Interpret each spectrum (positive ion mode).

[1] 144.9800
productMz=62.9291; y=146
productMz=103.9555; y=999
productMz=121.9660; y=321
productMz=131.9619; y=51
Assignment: Likely inorganic or metal-containing ion. Retention time: 9.6 min.

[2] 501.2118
productMz=67.0541; y=115; id=C5H7+
productMz=81.0332; y=110; id=C5H5O+
productMz=95.0490; y=999; id=C6H7O+
productMz=121.0645; y=58; id=C8H9O+
productMz=123.0437; y=117; id=C7H7O2+
productMz=133.0646; y=68; id=C9H9O+
productMz=135.0802; y=309; id=C9H11O+
productMz=139.0387; y=67; id=C7H7O3+
productMz=147.0799; y=58; id=C10H11O+
productMz=161.0595; y=182; id=C10H9O2+
productMz=177.0547; y=162; id=C10H9O3+
productMz=179.0703; y=63; id=C10H11O3+
productMz=183.0809; y=112; id=C13H11O+
productMz=193.0859; y=50; id=C11H13O3+
productMz=197.0967; y=50; id=C14H13O+
productMz=199.0751; y=128; id=C13H11O2+
productMz=211.0763; y=51
productMz=213.0918; y=95; id=C14H13O2+
productMz=225.0912; y=165; id=C15H13O2+
productMz=227.1073; y=49; id=C15H15O2+
productMz=253.0855; y=68; id=C16H13O3+
productMz=275.1063; y=49; id=C19H15O2+
productMz=287.1444; y=51
productMz=299.1430; y=179
productMz=313.1580; y=56
productMz=317.1538; y=197; id=C22H21O2+
productMz=327.1371; y=138
productMz=341.1531; y=116; id=C24H21O2+
productMz=345.1487; y=196
productMz=359.1636; y=258; id=C24H23O3+
productMz=369.1480; y=118; id=C25H21O3+
productMz=373.1432; y=105; id=C24H21O4+
productMz=387.1582; y=207; id=C25H23O4+
productMz=405.1695; y=220; id=C25H25O5+ loss of C2H8O4
productMz=415.1537; y=206; id=C26H23O5+ loss of CH10O4
productMz=423.1815; y=48; id=C25H27O6+ loss of C2H6O3
Assignment: Best ion formula, uncertain: C27H33O9+. Retention time: 9.7 min.

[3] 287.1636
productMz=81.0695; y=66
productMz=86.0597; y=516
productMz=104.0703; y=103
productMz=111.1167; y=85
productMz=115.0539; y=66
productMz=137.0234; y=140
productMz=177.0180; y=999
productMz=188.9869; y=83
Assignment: Small ions: 115.0539 C9H7+, 111.1167 C8H15+, 86.0597 C4H8NO+, 81.0695 C6H9+. Retention time: 9.7 min.

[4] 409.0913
productMz=52.0087; y=41
productMz=62.8990; y=40
productMz=68.0400; y=56
productMz=82.9100; y=53
productMz=186.8580; y=80
productMz=249.1436; y=89
productMz=249.2275; y=102
productMz=253.0843; y=149; id=C16H13O3+
productMz=257.0437; y=999; id=C14H9O5+
productMz=261.0947; y=166
productMz=265.2315; y=128
productMz=294.3073; y=110
productMz=350.2047; y=127
productMz=409.0933; y=186; id=precursor
Assignment: Likely formula C22H16O8 ([M+H]+, ion C22H17O8+). This scan alone may not settle the call. Retention time: 9.7 min.

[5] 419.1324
productMz=55.9521; y=46
productMz=86.9296; y=68
productMz=107.0491; y=999; id=C7H7O+
productMz=108.0435; y=66
productMz=123.0439; y=385; id=C7H7O2+
productMz=133.1002; y=77; id=C10H13+
productMz=139.0388; y=407; id=C7H7O3+
productMz=149.0226; y=69; id=C8H5O3+
productMz=181.0490; y=303; id=C9H9O4+
productMz=191.0699; y=112; id=C11H11O3+
productMz=205.0504; y=87; id=C11H9O4+
productMz=235.0593; y=97; id=C12H11O5+
productMz=245.9148; y=78
productMz=247.0586; y=133; id=C13H11O5+
productMz=259.0595; y=127; id=C14H11O5+
productMz=287.0911; y=153; id=C16H15O5+
productMz=341.0887; y=67
productMz=353.1017; y=316; id=C20H17O6+ loss of CH6O3
productMz=365.1020; y=86; id=C21H17O6+ loss of 3 H2O
Assignment: Tentatively Phloridzin, O=C(CCc1ccc(O)cc1)c1c(O)cc(O)cc1OC1OC(CO)C(O)C(O)C1O or a related isomer (C21H24O10, [M+H-H2O]+). Retention time: 9.7 min.
Candidates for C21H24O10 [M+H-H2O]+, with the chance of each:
OCC1OC(c2c(O)cc3c(c2O)CC(O)C(c2cccc(O)c2)O3)C(O)C(O)C1O 16%
Nothofagin, O=C(CCc1ccc(O)cc1)c1c(O)cc(O)c(C2OC(CO)C(O)C(O)C2O)c1O 6%
Phloridzin, O=C(CCc1ccc(O)cc1)c1c(O)cc(O)cc1OC1OC(CO)C(O)C(O)C1O 4%
other 74%

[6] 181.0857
productMz=56.9648; y=263
productMz=57.0337; y=386; id=C3H5O+
productMz=89.0594; y=57; id=C4H9O2+ loss of C6H4O
productMz=93.0697; y=87; id=C7H9+ loss of C3H4O3
productMz=96.9713; y=62
productMz=98.9611; y=285
productMz=105.0334; y=204; id=C7H5O+ loss of C3H8O2
productMz=107.0853; y=50; id=C8H11+ loss of C2H2O3
productMz=111.9680; y=54
productMz=112.0251; y=46
productMz=118.1360; y=43
productMz=121.0648; y=166; id=C8H9O+ loss of C2H4O2
productMz=121.1009; y=111
productMz=123.0804; y=248; id=C8H11O+ loss of C2H2O2
productMz=137.0596; y=67; id=C8H9O2+ loss of C2H4O
productMz=139.0389; y=50; id=C7H7O3+ loss of C3H6
productMz=139.9881; y=91
productMz=140.9511; y=83
productMz=149.0595; y=56; id=C9H9O2+ loss of CH4O
productMz=151.0758; y=80; id=C9H11O2+ loss of CH2O
productMz=163.0389; y=76
productMz=181.0857; y=999; id=precursor
Assignment: Best ion formula, uncertain: C10H13O3+. Retention time: 9.7 min.

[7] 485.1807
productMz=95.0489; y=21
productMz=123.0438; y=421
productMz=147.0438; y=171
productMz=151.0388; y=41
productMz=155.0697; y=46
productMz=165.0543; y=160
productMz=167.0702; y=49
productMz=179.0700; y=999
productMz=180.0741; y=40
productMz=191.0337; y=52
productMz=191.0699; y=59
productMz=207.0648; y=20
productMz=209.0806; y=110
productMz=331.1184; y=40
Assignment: Formula candidates: C26H29O9+ (score 0.84, explains 94%). Assuming C26H29O9+: fragment formulas: 209.0806 C11H13O4+, 191.0699 C11H11O3+, 191.0337 C10H7O4+, 179.0700 C10H11O3+, 167.0702 C9H11O3+, 165.0543 C9H9O3+, 155.0697 C8H11O3+, 151.0388 C8H7O3+, 147.0438 C9H7O2+, 123.0438 C7H7O2+. Retention time: 9.7 min.

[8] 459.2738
productMz=95.0854; y=103; id=C7H11+
productMz=97.0644; y=80; id=C6H9O+
productMz=105.0698; y=98; id=C8H9+
productMz=107.0855; y=115; id=C8H11+
productMz=108.0440; y=119
productMz=111.0803; y=92; id=C7H11O+
productMz=119.0854; y=127; id=C9H11+
productMz=121.1013; y=89; id=C9H13+
productMz=123.0439; y=999; id=C7H7O2+
productMz=123.0803; y=106; id=C8H11O+
productMz=124.0472; y=81
productMz=131.0856; y=98; id=C10H11+
productMz=133.1011; y=99; id=C10H13+
productMz=135.0806; y=308; id=C9H11O+
productMz=139.0389; y=354; id=C7H7O3+
productMz=145.1010; y=143; id=C11H13+
productMz=147.1163; y=106; id=C11H15+
productMz=149.0957; y=75; id=C10H13O+
productMz=151.0390; y=341; id=C8H7O3+
productMz=157.1015; y=139; id=C12H13+
productMz=159.1169; y=154; id=C12H15+
productMz=161.0969; y=82
productMz=171.1164; y=126; id=C13H15+
productMz=175.1114; y=139; id=C12H15O+
productMz=183.1168; y=104; id=C14H15+
productMz=185.1324; y=90; id=C14H17+
productMz=197.1323; y=83; id=C15H17+
productMz=199.1115; y=100; id=C14H15O+
productMz=201.1283; y=104; id=C14H17O+
productMz=211.1486; y=77; id=C16H19+
productMz=244.9759; y=82
productMz=276.3169; y=84
productMz=301.1776; y=88
productMz=357.2061; y=137; id=C22H29O4+
productMz=395.2559; y=122; id=C26H35O3+ loss of CH2O2 + H2O
productMz=405.2448; y=96
Assignment: Best ion formula, uncertain: C27H39O6+. Retention time: 9.7 min.

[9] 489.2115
productMz=86.0193; y=26
productMz=95.0489; y=58; id=C6H7O+
productMz=109.0645; y=27
productMz=123.0439; y=999; id=C7H7O2+
productMz=124.0472; y=118
productMz=135.0802; y=31
productMz=139.0383; y=282; id=C7H7O3+
productMz=151.0387; y=62; id=C8H7O3+
productMz=181.0490; y=216; id=C9H9O4+
productMz=227.0698; y=59; id=C14H11O3+
productMz=229.0859; y=35
productMz=255.1002; y=34
productMz=323.7497; y=35
productMz=349.1418; y=201
productMz=416.9871; y=34
productMz=463.9199; y=31
Assignment: Best ion formula, uncertain: C26H33O9+. Retention time: 9.7 min.

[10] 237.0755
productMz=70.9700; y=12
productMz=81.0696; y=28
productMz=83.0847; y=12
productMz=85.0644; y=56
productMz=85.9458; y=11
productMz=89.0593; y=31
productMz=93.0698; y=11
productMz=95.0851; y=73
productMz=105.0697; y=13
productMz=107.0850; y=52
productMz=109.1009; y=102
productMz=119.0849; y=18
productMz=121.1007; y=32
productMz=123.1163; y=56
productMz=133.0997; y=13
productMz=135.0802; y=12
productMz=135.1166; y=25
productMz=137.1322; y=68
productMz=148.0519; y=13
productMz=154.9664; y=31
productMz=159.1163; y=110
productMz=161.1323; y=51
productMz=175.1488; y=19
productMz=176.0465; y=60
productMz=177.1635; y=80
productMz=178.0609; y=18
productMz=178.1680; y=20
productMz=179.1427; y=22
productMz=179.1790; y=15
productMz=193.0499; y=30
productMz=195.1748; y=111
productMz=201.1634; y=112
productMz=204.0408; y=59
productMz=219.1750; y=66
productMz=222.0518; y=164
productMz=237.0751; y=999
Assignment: Best ion formula, uncertain: C12H13O5+. Retention time: 9.8 min.

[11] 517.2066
productMz=56.9697; y=26
productMz=71.0131; y=22
productMz=81.0333; y=48; id=C5H5O+
productMz=95.0126; y=43; id=C5H3O2+
productMz=95.0488; y=75; id=C6H7O+
productMz=107.0493; y=32
productMz=121.0643; y=43; id=C8H9O+
productMz=123.0439; y=999; id=C7H7O2+
productMz=124.0474; y=350
productMz=137.0962; y=48; id=C9H13O+
productMz=139.0388; y=465; id=C7H7O3+
productMz=140.0422; y=67
productMz=145.0642; y=58; id=C10H9O+
productMz=151.0389; y=157; id=C8H7O3+
productMz=161.0949; y=46; id=C11H13O+
productMz=177.0535; y=33
productMz=179.0710; y=35
productMz=189.0921; y=36
productMz=239.9043; y=34
productMz=273.0771; y=49
productMz=379.1521; y=34
productMz=396.0850; y=37
productMz=399.3001; y=34
productMz=441.1014; y=38
productMz=498.2456; y=34
Assignment: Likely formula C27H32O10 ([M+H]+, ion C27H33O10+). Retention time: 9.8 min.

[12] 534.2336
productMz=110.0774; y=54
productMz=114.1049; y=63
productMz=123.0440; y=999; id=C7H7O2+
productMz=124.0472; y=130
productMz=139.0389; y=448; id=C7H7O3+
productMz=140.0423; y=64
productMz=154.0488; y=58; id=C7H8NO3+
productMz=195.7875; y=62
productMz=378.7897; y=88
productMz=394.9957; y=108
productMz=461.9559; y=119
productMz=517.4975; y=94
productMz=529.1076; y=129
Assignment: Best ion formula, uncertain: C27H36NO10+. Another ion of the same compound would help confirm this. Retention time: 9.8 min.

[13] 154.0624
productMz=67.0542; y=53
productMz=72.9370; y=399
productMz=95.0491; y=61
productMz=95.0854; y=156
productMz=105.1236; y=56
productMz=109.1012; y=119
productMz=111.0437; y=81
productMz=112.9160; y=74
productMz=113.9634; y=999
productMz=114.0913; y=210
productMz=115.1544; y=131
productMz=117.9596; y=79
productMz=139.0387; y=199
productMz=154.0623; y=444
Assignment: Small ions: 95.0491 C6H7O+. Retention time: 9.8 min.

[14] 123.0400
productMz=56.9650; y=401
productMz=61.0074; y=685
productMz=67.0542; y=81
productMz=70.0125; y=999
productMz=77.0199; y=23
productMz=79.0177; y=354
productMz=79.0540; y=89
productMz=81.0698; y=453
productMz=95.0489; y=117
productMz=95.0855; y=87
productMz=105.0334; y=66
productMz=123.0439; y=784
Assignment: Small ions: 67.0542 C5H7+. Retention time: 9.8 min.

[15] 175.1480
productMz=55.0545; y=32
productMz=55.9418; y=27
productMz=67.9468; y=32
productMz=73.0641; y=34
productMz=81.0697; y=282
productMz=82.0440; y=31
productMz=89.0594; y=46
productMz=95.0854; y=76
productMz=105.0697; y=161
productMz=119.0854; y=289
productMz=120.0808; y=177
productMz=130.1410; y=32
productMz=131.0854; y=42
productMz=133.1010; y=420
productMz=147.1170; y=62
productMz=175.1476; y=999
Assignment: Losses from the precursor: C2H4 to 147.1170, C3H6 to 133.1010, C4H8 to 119.0854. Formula candidates: C13H19+ (score 0.82, explains 67%). Assuming C13H19+: fragment formulas: 147.1170 C11H15+, 133.1010 C10H13+, 131.0854 C10H11+, 119.0854 C9H11+, 105.0697 C8H9+, 95.0854 C7H11+, 81.0697 C6H9+, 55.0545 C4H7+. Retention time: 9.8 min.

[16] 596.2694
productMz=67.0541; y=96; id=C5H7+
productMz=81.0333; y=480; id=C5H5O+
productMz=83.0489; y=159; id=C5H7O+
productMz=93.0698; y=177; id=C7H9+
productMz=95.0490; y=660; id=C6H7O+
productMz=107.0855; y=97; id=C8H11+
productMz=117.0697; y=88; id=C9H9+
productMz=121.0646; y=471; id=C8H9O+
productMz=133.0647; y=154; id=C9H9O+
productMz=135.0803; y=907; id=C9H11O+
productMz=147.0799; y=236; id=C10H11O+
productMz=149.0960; y=353; id=C10H13O+
productMz=153.0909; y=136; id=C9H13O2+
productMz=159.0801; y=154; id=C11H11O+
productMz=163.0751; y=519; id=C10H11O2+
productMz=173.0961; y=108; id=C12H13O+
productMz=175.0751; y=111; id=C11H11O2+
productMz=177.0911; y=90; id=C11H13O2+
productMz=183.0807; y=91; id=C13H11O+
productMz=187.1115; y=105; id=C13H15O+
productMz=191.1063; y=116; id=C12H15O2+
productMz=195.1013; y=999; id=C11H15O3+
productMz=197.0965; y=100; id=C14H13O+
productMz=199.0751; y=117; id=C13H11O2+
productMz=199.1118; y=95; id=C14H15O+
productMz=201.0906; y=170; id=C13H13O2+
productMz=205.0866; y=128; id=C12H13O3+
productMz=213.1122; y=328; id=C11H17O4+
productMz=215.1070; y=105; id=C14H15O2+
productMz=225.0903; y=119; id=C15H13O2+
productMz=227.0694; y=136; id=C14H11O3+
productMz=243.1006; y=182; id=C15H15O3+
productMz=263.1432; y=92; id=C19H19O+
productMz=317.1523; y=92; id=C22H21O2+
productMz=335.1636; y=95
productMz=377.1740; y=113
Assignment: Best ion formula, uncertain: C29H42NO12+. Retention time: 9.9 min.

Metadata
Organisms in the study include: Bacteria, Fungi
Instrument: Q Exactive Plus
Method: reverse phase LC-MS/MS, Q Exactive Plus
Material: wood shavings extract
Extract: 50% methanol soak
Study: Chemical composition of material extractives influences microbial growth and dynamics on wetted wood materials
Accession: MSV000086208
